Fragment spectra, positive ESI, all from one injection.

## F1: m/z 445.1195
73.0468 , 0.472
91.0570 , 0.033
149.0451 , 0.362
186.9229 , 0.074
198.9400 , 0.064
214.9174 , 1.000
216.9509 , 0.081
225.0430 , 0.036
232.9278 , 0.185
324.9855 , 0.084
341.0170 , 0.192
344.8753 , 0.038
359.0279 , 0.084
Reads as siloxane background ion. (p = 0.95). It comes off at 1.1 min.

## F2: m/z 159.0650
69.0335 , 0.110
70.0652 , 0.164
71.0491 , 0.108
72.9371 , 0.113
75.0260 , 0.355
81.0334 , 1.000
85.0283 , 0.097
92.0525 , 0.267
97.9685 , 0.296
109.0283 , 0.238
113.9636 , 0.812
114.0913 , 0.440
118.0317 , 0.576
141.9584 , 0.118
Low-mass fragments fit 85.0283 C4H5O2+, 81.0334 C5H5O+, 71.0491 C4H7O+, 69.0335 C4H5O+. It comes off at 1.3 min.

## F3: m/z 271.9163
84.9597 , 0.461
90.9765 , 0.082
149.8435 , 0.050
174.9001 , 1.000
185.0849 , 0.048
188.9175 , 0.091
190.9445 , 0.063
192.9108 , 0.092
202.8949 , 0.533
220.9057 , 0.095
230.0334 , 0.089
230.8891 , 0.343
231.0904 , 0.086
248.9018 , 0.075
Reads as inorganic or metal-containing ion. (p = 0.80). It comes off at 1.2 min.

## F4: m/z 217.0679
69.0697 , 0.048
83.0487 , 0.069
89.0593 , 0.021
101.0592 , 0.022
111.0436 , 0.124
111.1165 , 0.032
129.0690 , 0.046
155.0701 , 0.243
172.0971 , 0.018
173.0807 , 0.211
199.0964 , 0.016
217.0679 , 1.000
Ion formula C7H14NaO6+; adduct and structure open. Another ion of the same compound would help confirm this. It comes off at 1.4 min.

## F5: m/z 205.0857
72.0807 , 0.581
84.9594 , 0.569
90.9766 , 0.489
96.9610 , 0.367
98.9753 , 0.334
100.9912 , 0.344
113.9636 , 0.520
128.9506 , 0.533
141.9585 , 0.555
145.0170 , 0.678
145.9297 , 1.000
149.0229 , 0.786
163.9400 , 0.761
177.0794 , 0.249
Ion formula probably C12H13O3+. This scan alone may not settle the call. Much of the strong signal is not assigned to this ion. It comes off at 1.2 min.

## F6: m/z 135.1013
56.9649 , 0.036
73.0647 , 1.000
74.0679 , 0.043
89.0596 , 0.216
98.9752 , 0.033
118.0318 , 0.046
Likely 2-(2-Ethoxyethoxy)ethanol, CCOCCOCCO (C6H14O3, [M+H]+). (p = 0.80). It comes off at 1.3 min.
Fragment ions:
- 89.0596 = C4H9O2+ (loss of C2H6O)
- 73.0647 = C4H9O+ (loss of C2H6O2)
Structure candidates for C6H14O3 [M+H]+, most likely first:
- 2-(2-Ethoxyethoxy)ethanol, CCOCCOCCO, p=80%
- not listed, p=20%

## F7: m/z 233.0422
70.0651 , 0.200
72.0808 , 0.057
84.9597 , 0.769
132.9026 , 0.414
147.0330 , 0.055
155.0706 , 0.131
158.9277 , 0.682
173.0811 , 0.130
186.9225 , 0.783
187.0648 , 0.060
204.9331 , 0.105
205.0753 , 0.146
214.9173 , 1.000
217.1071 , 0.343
Reads as inorganic or metal-containing ion. (p = 0.80). It comes off at 1.2 min.

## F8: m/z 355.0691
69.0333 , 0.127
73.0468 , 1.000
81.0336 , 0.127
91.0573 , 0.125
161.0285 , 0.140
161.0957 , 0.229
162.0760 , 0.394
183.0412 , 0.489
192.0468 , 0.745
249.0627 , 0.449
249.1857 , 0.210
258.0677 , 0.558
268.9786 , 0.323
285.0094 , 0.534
Low-mass fragments fit 81.0336 C5H5O+, 69.0333 C4H5O+. It comes off at 1.4 min.

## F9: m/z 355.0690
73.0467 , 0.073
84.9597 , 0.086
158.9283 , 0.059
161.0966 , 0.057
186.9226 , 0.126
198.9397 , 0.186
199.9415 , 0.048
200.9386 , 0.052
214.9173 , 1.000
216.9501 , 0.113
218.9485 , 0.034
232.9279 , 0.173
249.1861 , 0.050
Reads as inorganic or metal-containing ion. (p = 0.80). It comes off at 1.1 min.

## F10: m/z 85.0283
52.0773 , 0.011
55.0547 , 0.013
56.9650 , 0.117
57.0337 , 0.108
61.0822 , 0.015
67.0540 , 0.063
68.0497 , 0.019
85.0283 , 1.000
Ion formula C4H5O2+; adduct and structure open. This scan alone may not settle the call. It comes off at 1.3 min.

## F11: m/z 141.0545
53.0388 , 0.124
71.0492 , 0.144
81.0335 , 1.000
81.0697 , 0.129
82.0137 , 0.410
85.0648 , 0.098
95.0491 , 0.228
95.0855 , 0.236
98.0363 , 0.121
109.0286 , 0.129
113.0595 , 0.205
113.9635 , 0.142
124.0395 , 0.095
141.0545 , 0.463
C7H9O3+; most likely C7H8O3 as [M+H]+. No structure assigned. (p = 0.84). It comes off at 1.3 min.
Fragment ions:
- 141.0545 = C7H9O3+ precursor
- 113.0595 = C6H9O2+ (loss of CO)
- 109.0286 = C6H5O2+ (loss of CH4O)
- 95.0491 = C6H7O+ (loss of CH2O2)
- 85.0648 = C5H9O+ (loss of C2O2)
- 81.0335 = C5H5O+ (loss of C2H4O2)
- 71.0492 = C4H7O+ (loss of C3H2O2)
- 53.0388 = C4H5+ (loss of C3H4O3)

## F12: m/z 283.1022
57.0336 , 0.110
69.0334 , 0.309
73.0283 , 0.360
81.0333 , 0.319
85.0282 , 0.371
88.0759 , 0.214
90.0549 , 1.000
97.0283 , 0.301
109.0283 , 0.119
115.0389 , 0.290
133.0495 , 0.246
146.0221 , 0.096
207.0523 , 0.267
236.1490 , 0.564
C10H19O9+; most likely C10H18O9 as [M+H]+. No structure assigned. This scan alone may not settle the call. (p = 0.91). It comes off at 1.4 min.
Fragment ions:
- 133.0495 = C5H9O4+
- 115.0389 = C5H7O3+
- 109.0283 = C6H5O2+
- 97.0283 = C5H5O2+
- 85.0282 = C4H5O2+
- 81.0333 = C5H5O+
- 73.0283 = C3H5O2+
- 69.0334 = C4H5O+
- 57.0336 = C3H5O+

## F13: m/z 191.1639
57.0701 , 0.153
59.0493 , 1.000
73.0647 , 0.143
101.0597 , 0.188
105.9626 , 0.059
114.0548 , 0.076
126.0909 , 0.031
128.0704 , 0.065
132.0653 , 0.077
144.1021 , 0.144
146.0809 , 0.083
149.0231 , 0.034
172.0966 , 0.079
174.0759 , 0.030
C10H23O3+; most likely C10H22O3 as [M+H]+. No structure assigned. This scan alone may not settle the call. (p = 0.78). It comes off at 1.4 min.
Fragment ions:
- 101.0597 = C5H9O2+ (loss of C5H14O)
- 73.0647 = C4H9O+
- 59.0493 = C3H7O+
- 57.0701 = C4H9+

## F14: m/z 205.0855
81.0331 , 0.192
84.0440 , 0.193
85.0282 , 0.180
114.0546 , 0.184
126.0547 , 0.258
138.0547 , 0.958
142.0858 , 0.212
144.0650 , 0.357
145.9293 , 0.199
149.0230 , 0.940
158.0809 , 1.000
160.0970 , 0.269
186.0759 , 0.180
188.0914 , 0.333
Ion formula probably C12H13O3+. This scan alone may not settle the call. Much of the strong signal is not assigned to this ion. It comes off at 1.4 min.

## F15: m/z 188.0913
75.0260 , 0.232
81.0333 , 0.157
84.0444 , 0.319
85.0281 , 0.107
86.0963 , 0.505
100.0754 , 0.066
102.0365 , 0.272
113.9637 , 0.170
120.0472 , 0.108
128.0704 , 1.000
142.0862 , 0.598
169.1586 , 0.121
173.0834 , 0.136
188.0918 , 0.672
C8H14NO4+; most likely C8H13NO4 as [M+H]+. No structure assigned. (p = 0.81). It comes off at 1.4 min.
Fragment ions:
- 188.0918 = C8H14NO4+ precursor
- 142.0862 = C7H12NO2+ (loss of CH2O2)
- 128.0704 = C6H10NO2+ (loss of C2H4O2)
- 100.0754 = C5H10NO+ (loss of C3H4O3)
- 86.0963 = C5H12N+
- 85.0281 = C4H5O2+
- 84.0444 = C4H6NO+
- 81.0333 = C5H5O+

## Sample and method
Organisms in the study include: Aspergillaceae sp., Meruliaceae sp.
Instrument: Q Exactive Plus
Material: unwetted wood shavings
Extract: 50/50 methanol/water
Project: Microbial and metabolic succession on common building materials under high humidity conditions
